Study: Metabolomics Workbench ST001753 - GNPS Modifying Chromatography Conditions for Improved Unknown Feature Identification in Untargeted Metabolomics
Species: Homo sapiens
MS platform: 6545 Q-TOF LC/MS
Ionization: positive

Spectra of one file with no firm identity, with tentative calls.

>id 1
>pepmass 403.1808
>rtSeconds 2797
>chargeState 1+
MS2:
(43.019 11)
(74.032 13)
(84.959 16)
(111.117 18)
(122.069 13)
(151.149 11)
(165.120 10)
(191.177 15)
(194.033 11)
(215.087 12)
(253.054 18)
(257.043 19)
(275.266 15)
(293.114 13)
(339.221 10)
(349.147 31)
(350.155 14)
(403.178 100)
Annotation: Fragments with one fitting formula: 111.117 C8H15+. No formula scored well. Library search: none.

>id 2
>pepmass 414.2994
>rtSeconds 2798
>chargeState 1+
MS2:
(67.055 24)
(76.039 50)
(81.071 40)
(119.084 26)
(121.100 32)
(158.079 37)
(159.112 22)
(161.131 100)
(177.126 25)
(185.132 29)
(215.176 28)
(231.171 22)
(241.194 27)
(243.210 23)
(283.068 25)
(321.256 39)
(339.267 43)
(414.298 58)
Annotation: Tentative composition C26H40NO3+.

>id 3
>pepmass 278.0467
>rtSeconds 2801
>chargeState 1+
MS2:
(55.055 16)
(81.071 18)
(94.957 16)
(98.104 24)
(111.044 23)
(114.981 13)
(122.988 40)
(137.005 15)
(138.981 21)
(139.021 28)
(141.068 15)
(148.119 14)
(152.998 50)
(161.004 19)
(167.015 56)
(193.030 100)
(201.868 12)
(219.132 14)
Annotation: Fragments with one fitting formula: 111.044 C6H7O2+, 55.055 C4H7+. No formula scored well. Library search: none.

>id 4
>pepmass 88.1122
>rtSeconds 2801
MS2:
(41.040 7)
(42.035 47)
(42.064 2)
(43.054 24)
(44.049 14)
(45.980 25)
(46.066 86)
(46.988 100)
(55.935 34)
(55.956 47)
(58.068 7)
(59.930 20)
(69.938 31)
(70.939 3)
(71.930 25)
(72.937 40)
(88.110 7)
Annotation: Tentative composition C5H14N+. This spectrum alone may not be enough to confirm it. Some main peaks are unassigned, so the spectrum may be mixed.

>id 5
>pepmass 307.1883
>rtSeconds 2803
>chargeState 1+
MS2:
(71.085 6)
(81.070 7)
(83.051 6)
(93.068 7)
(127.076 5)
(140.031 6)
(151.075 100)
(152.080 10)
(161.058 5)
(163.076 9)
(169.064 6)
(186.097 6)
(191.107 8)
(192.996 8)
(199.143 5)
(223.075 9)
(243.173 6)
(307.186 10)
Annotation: Fragments with one fitting formula: 81.070 C6H9+, 71.085 C5H11+. No formula scored well. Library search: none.

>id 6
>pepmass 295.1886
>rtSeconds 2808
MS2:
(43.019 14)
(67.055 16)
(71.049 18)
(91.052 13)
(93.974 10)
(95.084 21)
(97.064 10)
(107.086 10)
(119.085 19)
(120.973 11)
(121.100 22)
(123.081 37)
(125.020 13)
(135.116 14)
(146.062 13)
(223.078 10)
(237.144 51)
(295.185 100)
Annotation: Fragments with one fitting formula: 119.085 C9H11+, 97.064 C6H9O+, 71.049 C4H7O+. No formula scored well. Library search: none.

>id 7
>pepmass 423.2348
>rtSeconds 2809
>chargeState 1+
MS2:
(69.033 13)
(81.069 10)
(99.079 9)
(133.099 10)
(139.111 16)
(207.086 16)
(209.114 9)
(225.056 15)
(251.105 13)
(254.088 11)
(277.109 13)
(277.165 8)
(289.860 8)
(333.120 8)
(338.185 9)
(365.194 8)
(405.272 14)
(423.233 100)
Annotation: Fragments with one fitting formula: 139.111 C9H15O+, 81.069 C6H9+, 69.033 C4H5O+. No formula scored well. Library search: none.

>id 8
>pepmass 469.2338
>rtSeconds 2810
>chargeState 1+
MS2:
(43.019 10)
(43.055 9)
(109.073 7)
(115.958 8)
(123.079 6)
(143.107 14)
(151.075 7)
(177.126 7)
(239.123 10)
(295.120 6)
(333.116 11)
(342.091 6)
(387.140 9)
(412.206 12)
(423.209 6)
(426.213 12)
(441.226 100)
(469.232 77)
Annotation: Fragments with one fitting formula: 151.075 C9H11O2+. Ranked ion formulas (unconfirmed): C26H33N2O6+, score 0.08. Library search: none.

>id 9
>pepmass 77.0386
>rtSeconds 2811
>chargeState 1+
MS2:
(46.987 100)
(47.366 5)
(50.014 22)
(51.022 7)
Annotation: Tentative composition C6H5+. Possibly formed in the source. Some main peaks are unassigned, so the spectrum may be mixed.

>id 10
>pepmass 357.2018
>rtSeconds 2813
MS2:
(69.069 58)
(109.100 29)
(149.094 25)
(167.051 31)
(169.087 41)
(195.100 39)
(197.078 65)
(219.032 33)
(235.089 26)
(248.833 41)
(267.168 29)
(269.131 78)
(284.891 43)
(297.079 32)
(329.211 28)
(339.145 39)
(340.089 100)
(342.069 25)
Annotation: No formula scored well. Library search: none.

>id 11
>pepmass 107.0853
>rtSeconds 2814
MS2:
(44.980 33)
(45.001 2)
(56.934 11)
(62.981 22)
(65.036 2)
(65.987 12)
(66.044 12)
(71.928 39)
(77.039 69) C6H5+ (loss of C2H6)
(79.055 19) C6H7+ (loss of C2H4)
(88.933 7)
(89.932 12)
(90.118 1)
(91.054 100) C7H7+ (loss of CH4)
(91.088 3)
(103.055 20)
(105.065 7)
(107.085 16) C8H11+ (precursor)
Annotation: Tentative composition C8H11+. (p = 0.81)

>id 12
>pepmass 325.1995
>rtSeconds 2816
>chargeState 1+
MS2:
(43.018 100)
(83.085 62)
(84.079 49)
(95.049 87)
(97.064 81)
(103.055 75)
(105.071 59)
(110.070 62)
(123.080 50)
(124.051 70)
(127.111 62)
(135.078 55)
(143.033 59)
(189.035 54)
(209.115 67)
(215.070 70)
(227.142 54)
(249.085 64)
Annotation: Fragments with one fitting formula: 95.049 C6H7O+, 83.085 C6H11+. No formula scored well. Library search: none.

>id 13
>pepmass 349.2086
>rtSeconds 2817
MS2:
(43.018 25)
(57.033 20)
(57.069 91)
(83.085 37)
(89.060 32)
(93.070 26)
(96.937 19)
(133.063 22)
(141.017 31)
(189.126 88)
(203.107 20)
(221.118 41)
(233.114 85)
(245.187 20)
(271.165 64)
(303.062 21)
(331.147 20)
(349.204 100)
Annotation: Fragments with one fitting formula: 93.070 C7H9+, 89.060 C4H9O2+, 57.069 C4H9+, 43.018 C2H3O+. No formula scored well. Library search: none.

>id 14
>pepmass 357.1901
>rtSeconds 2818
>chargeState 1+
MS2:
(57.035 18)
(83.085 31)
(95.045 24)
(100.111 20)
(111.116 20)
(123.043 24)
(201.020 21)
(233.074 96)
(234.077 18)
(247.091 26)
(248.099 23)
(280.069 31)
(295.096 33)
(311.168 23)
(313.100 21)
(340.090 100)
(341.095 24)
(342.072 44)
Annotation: No formula scored well. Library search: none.

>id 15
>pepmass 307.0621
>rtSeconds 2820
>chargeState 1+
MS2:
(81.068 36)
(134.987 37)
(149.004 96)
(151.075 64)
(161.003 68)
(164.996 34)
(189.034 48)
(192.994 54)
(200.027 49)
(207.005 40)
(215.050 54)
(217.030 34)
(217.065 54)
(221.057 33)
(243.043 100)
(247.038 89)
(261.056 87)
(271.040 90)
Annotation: Mass differences fit 2 H2O to 271.040, CH2O2 to 261.056, C6H10O4 to 161.003. Fragments with one fitting formula: 151.075 C9H11O2+. No formula scored well. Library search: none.
